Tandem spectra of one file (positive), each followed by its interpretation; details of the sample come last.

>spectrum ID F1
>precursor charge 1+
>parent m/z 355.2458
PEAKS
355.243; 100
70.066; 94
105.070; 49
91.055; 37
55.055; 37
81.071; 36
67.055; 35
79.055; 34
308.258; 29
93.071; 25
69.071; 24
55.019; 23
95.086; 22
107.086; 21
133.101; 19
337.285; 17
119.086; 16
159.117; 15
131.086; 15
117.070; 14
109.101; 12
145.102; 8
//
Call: Fragments with one fitting formula: 145.102 C11H13+, 131.086 C10H11+, 119.086 C9H11+, 117.070 C9H9+, 109.101 C8H13+, 107.086 C8H11+, 105.070 C8H9+, 95.086 C7H11+, 93.071 C7H9+, 91.055 C7H7+, 81.071 C6H9+, 79.055 C6H7+, 69.071 C5H9+. Often a marker: 91.055 (benzyl or tropylium); isomers are possible. Elutes at 4.5 min. Energy setting: 60.

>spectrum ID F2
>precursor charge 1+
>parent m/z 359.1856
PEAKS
137.060; 100 C8H9O2+
91.055; 36 C7H7+
94.042; 32 C6H6O+•
151.076; 30 C9H11O2+
122.036; 28 C7H6O2+•
95.050; 19 C6H7O+
121.065; 17 C8H9O+
79.055; 16 C6H7+
189.091; 16
129.070; 13 C10H9+
203.107; 12 C13H15O2+
67.055; 12 C5H7+
103.055; 11 C8H7+
177.091; 10
105.070; 9 C8H9+
128.062; 9
117.070; 9 C9H9+
145.065; 8 C10H9O+
115.055; 8 C9H7+
174.068; 7
81.071; 7 C6H9+
131.049; 7 C9H7O+
//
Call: C21H27O5+; most likely C21H26O5 as [M+H]+. No structure assigned. Elutes at 4.2 min. Energy setting: 60.

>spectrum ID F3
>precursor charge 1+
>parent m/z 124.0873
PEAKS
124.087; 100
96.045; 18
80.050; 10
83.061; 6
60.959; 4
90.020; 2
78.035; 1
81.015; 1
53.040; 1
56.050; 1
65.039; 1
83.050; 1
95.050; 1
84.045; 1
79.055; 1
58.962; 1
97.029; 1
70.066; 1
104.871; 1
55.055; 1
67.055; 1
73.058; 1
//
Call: Tentative composition C6H10N3+. The call may need more than this one scan. Elutes at 4.3 min. Energy setting: 60.

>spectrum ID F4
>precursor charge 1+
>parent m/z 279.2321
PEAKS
67.055; 100 C5H7+
81.071; 62 C6H9+
95.086; 37 C7H11+
149.024; 36
79.055; 29 C6H7+
55.055; 19 C4H7+
65.039; 15 C5H5+
91.055; 14 C7H7+
93.071; 13 C7H9+
109.102; 11 C8H13+
69.071; 10 C5H9+
279.232; 9 precursor
121.029; 7
57.071; 7 C4H9+
123.117; 6 C9H15+
107.086; 6 C8H11+
121.101; 5 C9H13+
133.101; 5 C10H13+
95.050; 5 C6H7O+
53.039; 4 C4H5+
105.070; 4 C8H9+
85.102; 2
//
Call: A weak lead: FA 18:2;O, C18H32O3, [M+H-H2O]+. Elutes at 4.5 min. Energy setting: 60.

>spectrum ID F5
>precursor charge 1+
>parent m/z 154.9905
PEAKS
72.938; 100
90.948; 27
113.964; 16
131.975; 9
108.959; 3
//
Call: Reads as inorganic or metal-containing ion. Elutes at 4.4 min. Energy setting: 60.

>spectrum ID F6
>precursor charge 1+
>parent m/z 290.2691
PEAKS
88.076; 100 C4H10NO+
290.269; 60 precursor
242.248; 35
56.050; 31 C3H6N+
57.071; 23 C4H9+
74.061; 17 C3H8NO+
118.087; 11 C5H12NO2+
58.066; 10 C3H8N+
122.082; 7 C4H12NO3+
71.086; 6 C5H11+
60.045; 4 C2H6NO+
55.055; 2
86.061; 2
//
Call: Tentatively N,N-bis(2-hydroxyethyl)dodecan-1-amine oxide, CCCCCCCCCCCC[N+]([O-])(CCO)CCO or a related isomer (C16H35NO3, [M+H]+). Likely class: Organonitrogen compounds. Elutes at 4.4 min. Energy setting: 60.
Structure candidates for C16H35NO3 [M+H]+, most likely first: N,N-bis(2-hydroxyethyl)dodecan-1-amine oxide, CCCCCCCCCCCC[N+]([O-])(CCO)CCO: 0.52; other: 0.48

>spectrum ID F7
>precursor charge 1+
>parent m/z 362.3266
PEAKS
362.327; 100 precursor
70.066; 51 C4H8N+
300.290; 39
57.071; 18 C4H9+
256.264; 17 C16H34NO+
88.076; 12 C4H10NO+
58.066; 10 C3H8N+
132.102; 8 C6H14NO2+
102.092; 8 C5H12NO+
146.119; 5 C7H16NO2+
72.082; 3 C4H10N+
51.941; 3
71.086; 3 C5H11+
86.097; 2 C5H12N+
55.055; 2 C4H7+
79.095; 2
103.098; 2
135.986; 2
//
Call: Tentatively CCCCCCCCCCCCN(CCOCCO)CCOCCO or a related isomer (C20H43NO4, [M+H]+). Elutes at 4.4 min. Energy setting: 60.
Structure candidates for C20H43NO4 [M+H]+, most likely first: CCCCCCCCCCCCN(CCOCCO)CCOCCO: 0.63; other: 0.37

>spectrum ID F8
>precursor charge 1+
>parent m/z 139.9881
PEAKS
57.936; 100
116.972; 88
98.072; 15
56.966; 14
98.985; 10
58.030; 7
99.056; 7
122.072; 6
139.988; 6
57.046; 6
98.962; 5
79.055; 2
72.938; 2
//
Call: Reads as inorganic or metal-containing ion. Elutes at 4.4 min. Energy setting: 60.

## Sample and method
Organism: Rattus norvegicus
Mass spectrometer: Thermo Q Exactive Orbitrap
Time: 2 weeks
Material: feces
Health: CCl4-induced liver fibrosis
Treatment: normal saline (CCl4 model control)
Sample metadata: concentration: 0.90%
Data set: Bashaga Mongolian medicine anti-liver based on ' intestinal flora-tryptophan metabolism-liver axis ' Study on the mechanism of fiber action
